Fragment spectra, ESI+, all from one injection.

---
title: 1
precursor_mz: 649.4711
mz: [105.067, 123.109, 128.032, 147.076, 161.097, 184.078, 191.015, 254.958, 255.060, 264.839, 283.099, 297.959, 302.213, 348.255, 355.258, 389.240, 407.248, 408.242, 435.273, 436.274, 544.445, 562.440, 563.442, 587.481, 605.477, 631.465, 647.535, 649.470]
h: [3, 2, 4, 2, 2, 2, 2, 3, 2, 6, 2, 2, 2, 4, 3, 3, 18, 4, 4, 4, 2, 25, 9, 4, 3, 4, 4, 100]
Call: C35H66N2NaO7+; most likely C35H66N2O7 as [M+Na]+. No structure assigned. Likely class: Carboxylic acids and derivatives. A better scan would help confirm this. tR 9.6 min.
Peak formulas, by exact mass: 649.470: C35H66N2NaO7+ precursor; 631.465: C35H64N2NaO6+ (loss of H2O); 435.273: C23H40NaO6+; 407.248: C20H36N2NaO5+; 389.240: C20H34N2NaO4+; 302.213: C19H28NO2+; 191.015: C4H8NaO7+; 161.097: C11H13O+
Structure candidates for C35H66N2O7 [M+Na]+, most likely first: CCCCCCCCCCCCCCC(=O)OC(CCCCCCC)CCCCCCC(=O)NCC(=O)NC(CO)C(=O)O (0.08); CC(C)CCCCCCCCCCCC(=O)OC(CCCCCCCCCC(C)C)CC(=O)NCC(=O)NC(CO)C(=O)O (in silico) (0.06); NAGlySer 14:0/16:0, CCCCCCCCCCCCCC(=O)OC(CCCCCCCC)CCCCCCC(=O)NCC(=O)NC(CO)C(=O)O (0.06); CC(C)CCCCCCCCCCC(=O)OC(CCCCCCCCCCC(C)C)CC(=O)NCC(=O)NC(CO)C(=O)O (in silico) (0.04); not listed (0.76)

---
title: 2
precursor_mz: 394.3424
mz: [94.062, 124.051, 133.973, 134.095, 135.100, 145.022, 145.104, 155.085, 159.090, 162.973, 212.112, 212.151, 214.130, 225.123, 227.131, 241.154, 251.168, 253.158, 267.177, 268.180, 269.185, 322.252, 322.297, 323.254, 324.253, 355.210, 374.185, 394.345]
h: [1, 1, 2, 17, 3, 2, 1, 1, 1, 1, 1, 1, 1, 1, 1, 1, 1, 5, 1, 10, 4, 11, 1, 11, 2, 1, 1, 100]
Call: [M+H]+ of C28H43N; a weak lead is DODPA, CC(C)(C)CC(C)(C)c1ccc(Nc2ccc(C(C)(C)CC(C)(C)C)cc2)cc1 or something close to it. tR 9.7 min.

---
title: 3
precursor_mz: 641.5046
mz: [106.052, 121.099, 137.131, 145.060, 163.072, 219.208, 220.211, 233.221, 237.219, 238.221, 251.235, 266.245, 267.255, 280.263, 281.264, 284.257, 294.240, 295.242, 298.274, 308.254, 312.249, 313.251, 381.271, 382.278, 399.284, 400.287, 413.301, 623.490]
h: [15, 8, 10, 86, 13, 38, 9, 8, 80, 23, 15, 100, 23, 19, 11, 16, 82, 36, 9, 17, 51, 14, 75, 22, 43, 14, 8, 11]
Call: [M+H]+ of C36H68N2O7; a weak lead is NAGlySer 15:0/16:0, CCCCCCCCCCCCCCC(=O)OC(CCCCCCCC)CCCCCCC(=O)NCC(=O)NC(CO)C(=O)O or something close to it. A better scan would help confirm this. tR 9.8 min.
Peak formulas, by exact mass: 623.490: C36H67N2O6+ (loss of H2O); 413.301: C22H41N2O5+; 399.284: C21H39N2O5+; 381.271: C21H37N2O4+; 312.249: C18H34NO3+; 308.254: C19H34NO2+; 298.274: C18H36NO2+; 294.240: C18H32NO2+; 284.257: C17H34NO2+; 280.263: C18H34NO+; 266.245: C17H32NO+; 251.235: C17H31O+; 237.219: C16H29O+; 233.221: C12H29N2O2+; 163.072: C5H11N2O4+; 145.060: C5H9N2O3+; 137.131: C10H17+; 121.099: C9H13+
Structure candidates for C36H68N2O7 [M+H]+, most likely first: NAGlySer 15:0/16:0, CCCCCCCCCCCCCCC(=O)OC(CCCCCCCC)CCCCCCC(=O)NCC(=O)NC(CO)C(=O)O (0.15); CC(C)CCCCCCCCCCCC(=O)OC(CCCCCCCCCCC(C)C)CC(=O)NCC(=O)NC(CO)C(=O)O (0.06); CCCCCCCCCCCCCCCC(=O)OC(CCCCCCC)CCCCCCC(=O)NCC(=O)NC(CO)C(=O)O (0.06); CCCCCCCCCCCCCCCCCCCC(=O)OC(CCCC)CCCCCC(=O)NCC(=O)NC(CO)C(=O)O (0.05); CCCCCCCCCCCCCCCCC(=O)OC(CCCCCC)CCCCCCC(=O)NCC(=O)NC(CO)C(=O)O (0.05); not listed (0.63)

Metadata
Source: Mus musculus
MS platform: impact
This injection: method: C18 RP-UHPLC, Bruker Maxis Impact, positive ESI; health: healthy; extract: methanol-water (1:1); material: caecum tissue
Data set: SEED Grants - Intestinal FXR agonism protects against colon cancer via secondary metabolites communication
